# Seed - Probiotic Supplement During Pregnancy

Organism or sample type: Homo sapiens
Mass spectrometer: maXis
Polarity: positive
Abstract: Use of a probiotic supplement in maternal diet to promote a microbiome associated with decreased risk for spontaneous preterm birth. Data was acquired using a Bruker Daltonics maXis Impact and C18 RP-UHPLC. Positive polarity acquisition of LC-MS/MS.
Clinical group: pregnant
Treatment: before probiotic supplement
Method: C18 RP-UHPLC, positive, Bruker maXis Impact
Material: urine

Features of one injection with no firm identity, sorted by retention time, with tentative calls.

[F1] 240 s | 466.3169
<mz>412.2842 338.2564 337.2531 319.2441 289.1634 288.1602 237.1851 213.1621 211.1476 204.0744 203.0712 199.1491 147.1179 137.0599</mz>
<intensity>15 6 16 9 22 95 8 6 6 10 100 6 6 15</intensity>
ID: Ion formula probably C26H44NO6+. A better scan would help confirm this.
Peak formulas, by exact mass: 412.2842 = C23H40O6+• | 337.2531 = C24H33O+ | 319.2441 = C24H31+ | 237.1851 = C15H25O2+ | 203.0712 = C12H11O3+ | 199.1491 = C15H19+ | 147.1179 = C11H15+ | 137.0599 = C8H9O2+

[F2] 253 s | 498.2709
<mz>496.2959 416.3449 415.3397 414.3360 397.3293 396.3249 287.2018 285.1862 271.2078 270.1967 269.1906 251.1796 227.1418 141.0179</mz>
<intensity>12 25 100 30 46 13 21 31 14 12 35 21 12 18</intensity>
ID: The ion is C25H40NO9+. A better scan would help confirm this. Some main peaks are unassigned, so the spectrum may be mixed.

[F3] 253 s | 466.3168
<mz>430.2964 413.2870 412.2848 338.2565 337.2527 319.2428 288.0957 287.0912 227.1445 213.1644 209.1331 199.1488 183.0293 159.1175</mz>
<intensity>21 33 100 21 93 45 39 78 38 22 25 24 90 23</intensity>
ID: Likely glycocholic acid, CC(CCC(=O)NCC(=O)O)C1CCC2C3C(O)CC4CC(O)CCC4(C)C3CC(O)C12C or a close isomer (C26H43NO6, [M+H]+). Class: Steroids and steroid derivatives.
Peak formulas, by exact mass: 430.2964 = C26H40NO4+ loss of 2 H2O | 337.2527 = C24H33O+ | 319.2428 = C24H31+ | 227.1445 = C16H19O+ | 213.1644 = C16H21+ | 209.1331 = C16H17+ | 199.1488 = C15H19+ | 183.0293 = C8H7O5+ | 159.1175 = C12H15+

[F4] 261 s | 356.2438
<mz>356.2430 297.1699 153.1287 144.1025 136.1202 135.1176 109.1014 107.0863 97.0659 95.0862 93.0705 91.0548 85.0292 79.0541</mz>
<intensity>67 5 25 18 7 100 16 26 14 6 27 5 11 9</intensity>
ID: Likely formula C19H33NO5 ([M+H]+, ion C19H34NO5+).
Peak formulas, by exact mass: 356.2430 = C19H34NO5+ precursor | 297.1699 = C16H25O5+ loss of C3H9N | 153.1287 = C10H17O+ | 144.1025 = C7H14NO2+ | 135.1176 = C10H15+ | 109.1014 = C8H13+ | 107.0863 = C8H11+ | 97.0659 = C6H9O+ | 95.0862 = C7H11+ | 93.0705 = C7H9+ | 91.0548 = C7H7+ | 85.0292 = C4H5O2+ | 79.0541 = C6H7+

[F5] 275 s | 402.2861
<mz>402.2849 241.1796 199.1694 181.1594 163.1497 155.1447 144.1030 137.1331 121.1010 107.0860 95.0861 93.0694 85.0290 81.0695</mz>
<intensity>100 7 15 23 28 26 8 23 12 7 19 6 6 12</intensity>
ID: Likely formula C21H39NO6 ([M+H]+, ion C21H40NO6+).
Peak formulas, by exact mass: 402.2849 = C21H40NO6+ precursor | 199.1694 = C12H23O2+ | 181.1594 = C12H21O+ | 163.1497 = C12H19+ | 155.1447 = C10H19O+ | 144.1030 = C7H14NO2+ | 137.1331 = C10H17+ | 121.1010 = C9H13+ | 107.0860 = C8H11+ | 95.0861 = C7H11+ | 93.0694 = C7H9+ | 85.0290 = C4H5O2+ | 81.0695 = C6H9+

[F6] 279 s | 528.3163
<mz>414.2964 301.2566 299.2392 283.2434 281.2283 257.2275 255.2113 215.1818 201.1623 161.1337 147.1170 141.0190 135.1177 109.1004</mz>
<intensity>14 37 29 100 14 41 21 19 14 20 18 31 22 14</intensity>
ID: Likely formula C27H42O9 ([M+NH4]+, ion C27H46NO9+). Class: Steroids and steroid derivatives.
Peak formulas, by exact mass: 299.2392 = C21H31O+ | 283.2434 = C21H31+ | 281.2283 = C21H29+ | 257.2275 = C19H29+ | 255.2113 = C19H27+ | 161.1337 = C12H17+ | 147.1170 = C11H15+ | 141.0190 = C6H5O4+ | 135.1177 = C10H15+

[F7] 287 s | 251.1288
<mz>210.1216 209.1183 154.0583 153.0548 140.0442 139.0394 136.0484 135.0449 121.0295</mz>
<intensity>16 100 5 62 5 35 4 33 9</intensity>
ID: Likely formula C14H18O4 ([M+H]+, ion C14H19O4+).
Peak formulas, by exact mass: 209.1183 = C12H17O3+ loss of C2H2O | 153.0548 = C8H9O3+ loss of C6H10O | 139.0394 = C7H7O3+ | 135.0449 = C8H7O2+ | 121.0295 = C7H5O2+

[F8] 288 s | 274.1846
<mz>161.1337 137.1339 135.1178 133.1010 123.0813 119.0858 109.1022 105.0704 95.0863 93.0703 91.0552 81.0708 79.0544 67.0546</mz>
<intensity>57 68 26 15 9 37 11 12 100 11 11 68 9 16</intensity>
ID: Ion formula probably C14H28NO2S+.
Peak formulas, by exact mass: 161.1337 = C12H17+ | 137.1339 = C10H17+ | 135.1178 = C10H15+ | 133.1010 = C10H13+ | 123.0813 = C8H11O+ | 119.0858 = C9H11+ | 109.1022 = C8H13+ | 105.0704 = C8H9+ | 95.0863 = C7H11+ | 93.0703 = C7H9+ | 91.0552 = C7H7+ | 81.0708 = C6H9+ | 79.0544 = C6H7+ | 67.0546 = C5H7+

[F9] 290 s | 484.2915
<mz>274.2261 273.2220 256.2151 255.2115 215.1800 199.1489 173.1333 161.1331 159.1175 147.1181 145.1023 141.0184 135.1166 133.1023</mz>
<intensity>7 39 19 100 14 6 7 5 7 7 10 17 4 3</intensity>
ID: Likely Androsterone glucuronide, CC12CCC3C(CCC4CC(OC5OC(C(=O)O)C(O)C(O)C5O)CCC43C)C1CCC2=O or a close isomer (C25H38O8, [M+NH4]+).
Candidates for C25H38O8 [M+NH4]+, with the chance of each: Androsterone glucuronide, CC12CCC3C(CCC4CC(OC5OC(C(=O)O)C(O)C(O)C5O)CCC43C)C1CCC2=O: 0.75 | 5alpha-dihydrotestosterone 17-O-(beta-glucuronate), CC12CCC(=O)CC1CCC1C2CCC2(C)C(OC3OC(C(=O)O)C(O)C(O)C3O)CCC12: 0.05 | not listed: 0.20
Peak formulas, by exact mass: 273.2220 = C19H29O+ | 255.2115 = C19H27+ | 215.1800 = C16H23+ | 199.1489 = C15H19+ | 173.1333 = C13H17+ | 161.1331 = C12H17+ | 159.1175 = C12H15+ | 147.1181 = C11H15+ | 145.1023 = C11H13+ | 141.0184 = C6H5O4+ | 135.1166 = C10H15+

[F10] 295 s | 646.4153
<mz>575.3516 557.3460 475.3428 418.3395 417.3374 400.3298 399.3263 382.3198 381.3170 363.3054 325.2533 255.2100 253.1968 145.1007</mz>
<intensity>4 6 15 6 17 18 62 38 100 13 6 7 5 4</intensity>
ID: Likely formula C33H56O11 ([M+NH4]+, ion C33H60NO11+).

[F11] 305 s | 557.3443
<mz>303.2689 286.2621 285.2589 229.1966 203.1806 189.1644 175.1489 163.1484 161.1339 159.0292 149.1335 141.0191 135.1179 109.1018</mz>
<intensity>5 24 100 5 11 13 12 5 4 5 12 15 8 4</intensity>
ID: Likely formula C28H45NO9 ([M+NH4]+, ion C28H49N2O9+).
Candidates for C28H45NO9 [M+NH4]+, with the chance of each: CC(OC1OC(C(=O)O)C(O)C(O)C1O)C1CCC2C3CCC4CC(OC(N)=O)CCC4(C)C3CCC12C (in silico): 0.07 | CC(OC(N)=O)C1CCC2C3CCC4CC(OC5OC(C(=O)O)C(O)C(O)C5O)CCC4(C)C3CCC12C (in silico): 0.03 | not listed: 0.90
Peak formulas, by exact mass: 303.2689 = C21H35O+ | 285.2589 = C21H33+ | 229.1966 = C17H25+ | 203.1806 = C15H23+ | 189.1644 = C14H21+ | 175.1489 = C13H19+ | 163.1484 = C12H19+ | 161.1339 = C12H17+ | 159.0292 = C6H7O5+ | 149.1335 = C11H17+ | 141.0191 = C6H5O4+ | 135.1179 = C10H15+ | 109.1018 = C8H13+

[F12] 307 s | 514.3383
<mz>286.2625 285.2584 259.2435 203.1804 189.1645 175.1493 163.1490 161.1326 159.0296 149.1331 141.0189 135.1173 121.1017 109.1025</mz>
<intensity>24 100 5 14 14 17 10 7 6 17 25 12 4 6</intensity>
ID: Tentatively Pregnanediol glucuronide, CC(O)C1CCC2C3CCC4CC(OC5OC(C(=O)O)C(O)C(O)C5O)CCC4(C)C3CCC12C or a related isomer (C27H44O8, [M+NH4]+). Class: Steroids and steroid derivatives.
Candidates for C27H44O8 [M+NH4]+, with the chance of each: Pregnanediol glucuronide, CC(O)C1CCC2C3CCC4CC(OC5OC(C(=O)O)C(O)C(O)C5O)CCC4(C)C3CCC12C: 0.57 | CC(O)C1CCC2C3CCC4CC(OC5C(O)OC(C(=O)O)C(O)C5O)CCC4(C)C3CCC12C: 0.04 | CC1CC2CC(OC3OC(C(=O)O)C(O)C(O)C3O)CCC2(C)C2CCC3(C)C(CCC3(C)O)C12: 0.03 | CC(OC1OC(C(=O)O)C(O)C(O)C1O)C1CCC2C3CCC4CC(O)CCC4(C)C3CCC12C (in silico): 0.03 | not listed: 0.33
Peak formulas, by exact mass: 285.2584 = C21H33+ | 259.2435 = C19H31+ | 203.1804 = C15H23+ | 189.1645 = C14H21+ | 175.1493 = C13H19+ | 163.1490 = C12H19+ | 161.1326 = C12H17+ | 159.0296 = C6H7O5+ | 149.1331 = C11H17+ | 141.0189 = C6H5O4+ | 135.1173 = C10H15+ | 121.1017 = C9H13+ | 109.1025 = C8H13+

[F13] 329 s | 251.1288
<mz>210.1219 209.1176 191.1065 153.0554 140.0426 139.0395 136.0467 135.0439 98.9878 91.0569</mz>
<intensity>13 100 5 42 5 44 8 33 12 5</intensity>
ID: Likely formula C14H18O4 ([M+H]+, ion C14H19O4+).
Peak formulas, by exact mass: 209.1176 = C12H17O3+ loss of C2H2O | 153.0554 = C8H9O3+ loss of C6H10O | 139.0395 = C7H7O3+ | 135.0439 = C8H7O2+

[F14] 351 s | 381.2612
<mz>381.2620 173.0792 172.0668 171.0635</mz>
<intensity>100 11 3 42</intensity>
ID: Likely formula C20H38O5 ([M+Na]+, ion C20H38NaO5+). Another ion of the same compound would help confirm this.
Peak formulas, by exact mass: 381.2620 = C20H38NaO5+ precursor | 173.0792 = C6H14NaO4+ | 171.0635 = C6H12NaO4+

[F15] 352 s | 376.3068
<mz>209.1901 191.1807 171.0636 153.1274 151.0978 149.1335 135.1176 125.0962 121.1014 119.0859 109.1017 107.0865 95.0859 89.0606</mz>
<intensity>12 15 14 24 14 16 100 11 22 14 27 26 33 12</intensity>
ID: Likely formula C20H38O5 ([M+NH4]+, ion C20H42NO5+).
Peak formulas, by exact mass: 191.1807 = C14H23+ | 153.1274 = C10H17O+ | 151.0978 = C6H15O4+ | 149.1335 = C11H17+ | 135.1176 = C10H15+ | 125.0962 = C8H13O+ | 121.1014 = C9H13+ | 119.0859 = C9H11+ | 109.1017 = C8H13+ | 107.0865 = C8H11+ | 95.0859 = C7H11+

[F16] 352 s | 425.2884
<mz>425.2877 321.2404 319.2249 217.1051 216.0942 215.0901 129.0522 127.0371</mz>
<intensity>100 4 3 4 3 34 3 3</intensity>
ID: Likely formula C22H42O6 ([M+Na]+, ion C22H42NaO6+).
Peak formulas, by exact mass: 425.2877 = C22H42NaO6+ precursor | 321.2404 = C18H34NaO3+ | 319.2249 = C18H32NaO3+ | 217.1051 = C8H18NaO5+ | 215.0901 = C8H16NaO5+ | 129.0522 = C4H10NaO3+ | 127.0371 = C4H8NaO3+

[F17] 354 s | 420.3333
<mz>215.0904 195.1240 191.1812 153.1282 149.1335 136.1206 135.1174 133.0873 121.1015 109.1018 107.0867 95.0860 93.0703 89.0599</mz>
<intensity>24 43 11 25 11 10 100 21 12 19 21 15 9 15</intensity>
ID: Likely formula C22H42O6 ([M+NH4]+, ion C22H46NO6+).
Peak formulas, by exact mass: 195.1240 = C8H19O5+ | 191.1812 = C14H23+ | 153.1282 = C10H17O+ | 149.1335 = C11H17+ | 135.1174 = C10H15+ | 121.1015 = C9H13+ | 109.1018 = C8H13+ | 107.0867 = C8H11+ | 95.0860 = C7H11+ | 93.0703 = C7H9+

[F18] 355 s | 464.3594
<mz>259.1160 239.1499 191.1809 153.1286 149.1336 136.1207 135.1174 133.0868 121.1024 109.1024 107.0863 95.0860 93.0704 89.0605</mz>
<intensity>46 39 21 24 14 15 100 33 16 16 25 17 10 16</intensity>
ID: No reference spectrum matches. No confident formula. Low-mass fragments fit 153.1286 C10H17O+, 149.1336 C11H17+, 135.1174 C10H15+, 133.0868 C6H13O3+, 121.1024 C9H13+, 109.1024 C8H13+, 107.0863 C8H11+, 95.0860 C7H11+, 93.0704 C7H9+, 89.0605 C4H9O2+.

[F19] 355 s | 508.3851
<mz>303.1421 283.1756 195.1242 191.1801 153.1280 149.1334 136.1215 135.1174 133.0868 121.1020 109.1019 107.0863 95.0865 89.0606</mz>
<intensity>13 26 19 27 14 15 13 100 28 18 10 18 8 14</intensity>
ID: Likely formula C26H50O8 ([M+NH4]+, ion C26H54NO8+).
Peak formulas, by exact mass: 283.1756 = C12H27O7+ | 195.1242 = C8H19O5+ | 191.1801 = C14H23+ | 153.1280 = C10H17O+ | 149.1334 = C11H17+ | 135.1174 = C10H15+ | 133.0868 = C6H13O3+ | 121.1020 = C9H13+ | 109.1019 = C8H13+ | 107.0863 = C8H11+ | 95.0865 = C7H11+ | 89.0606 = C4H9O2+

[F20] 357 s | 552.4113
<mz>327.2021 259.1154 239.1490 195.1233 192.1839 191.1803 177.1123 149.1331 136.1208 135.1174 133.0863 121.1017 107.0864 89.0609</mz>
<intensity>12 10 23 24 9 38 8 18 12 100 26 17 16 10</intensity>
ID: Ion formula probably C28H58NO9+.
Peak formulas, by exact mass: 327.2021 = C14H31O8+ | 239.1490 = C10H23O6+ | 195.1233 = C8H19O5+ | 191.1803 = C14H23+ | 177.1123 = C8H17O4+ | 149.1331 = C11H17+ | 135.1174 = C10H15+ | 133.0863 = C6H13O3+ | 121.1017 = C9H13+ | 107.0864 = C8H11+ | 89.0609 = C4H9O2+

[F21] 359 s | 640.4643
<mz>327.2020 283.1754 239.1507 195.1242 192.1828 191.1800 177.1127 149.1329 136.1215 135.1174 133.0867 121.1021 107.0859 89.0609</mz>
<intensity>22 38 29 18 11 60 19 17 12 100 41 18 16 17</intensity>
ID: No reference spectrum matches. Formula candidates: C32H66NO11+ (84% of fragment height). Low-mass fragments fit 149.1329 C11H17+, 135.1174 C10H15+, 133.0867 C6H13O3+, 121.1021 C9H13+, 107.0859 C8H11+, 89.0609 C4H9O2+.

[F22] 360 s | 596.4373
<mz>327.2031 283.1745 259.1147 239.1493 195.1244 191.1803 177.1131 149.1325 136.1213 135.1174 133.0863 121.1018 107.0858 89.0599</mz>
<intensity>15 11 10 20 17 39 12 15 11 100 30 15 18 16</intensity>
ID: Ion formula probably C30H62NO10+.
Peak formulas, by exact mass: 327.2031 = C14H31O8+ | 239.1493 = C10H23O6+ | 195.1244 = C8H19O5+ | 191.1803 = C14H23+ | 177.1131 = C8H17O4+ | 149.1325 = C11H17+ | 135.1174 = C10H15+ | 133.0863 = C6H13O3+ | 121.1018 = C9H13+ | 107.0858 = C8H11+ | 89.0599 = C4H9O2+

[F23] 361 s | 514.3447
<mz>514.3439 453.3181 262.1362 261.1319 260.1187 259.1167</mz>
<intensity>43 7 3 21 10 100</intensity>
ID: Ion formula probably C26H50NaO8+. The selected precursor is its M+1 isotope peak.

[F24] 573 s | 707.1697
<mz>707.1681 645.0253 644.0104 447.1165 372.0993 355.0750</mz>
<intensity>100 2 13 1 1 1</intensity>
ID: Reads as siloxane background ion. A better scan would help confirm this.

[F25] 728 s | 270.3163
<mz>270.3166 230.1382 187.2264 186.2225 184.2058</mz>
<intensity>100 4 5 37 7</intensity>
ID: The ion is C18H40N+. A better scan would help confirm this.
Peak formulas, by exact mass: 270.3166 = C18H40N+ precursor | 186.2225 = C12H28N+ loss of C6H12

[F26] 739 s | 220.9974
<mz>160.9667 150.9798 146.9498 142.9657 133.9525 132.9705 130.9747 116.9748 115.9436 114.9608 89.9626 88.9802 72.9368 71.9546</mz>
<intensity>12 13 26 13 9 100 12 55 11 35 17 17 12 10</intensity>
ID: Reads as inorganic or metal-containing ion.
